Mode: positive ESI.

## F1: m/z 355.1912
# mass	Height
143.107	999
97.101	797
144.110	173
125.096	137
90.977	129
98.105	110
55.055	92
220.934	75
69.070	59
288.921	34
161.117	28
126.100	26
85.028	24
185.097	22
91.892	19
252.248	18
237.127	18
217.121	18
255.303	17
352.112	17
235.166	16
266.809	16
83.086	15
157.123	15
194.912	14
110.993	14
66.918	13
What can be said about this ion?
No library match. Tentative formulas, best first: C22H27O4+, score 0.59. Under C22H27O4+: main product ions: 143.107 C8H15O2+, 125.096 C8H13O+, 97.101 C7H13+, 69.070 C5H9+, 55.055 C4H7+. Retention 2.7 min.

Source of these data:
Organism or sample type: Homo sapiens
Acquired on: Q Exactive
Study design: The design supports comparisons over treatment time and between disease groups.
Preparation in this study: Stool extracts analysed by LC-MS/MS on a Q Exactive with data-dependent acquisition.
Clinical group: Crohn's disease
Material: feces
Time: week 2
Study: Untargeted Metabolomics Samples UCSD
MassIVE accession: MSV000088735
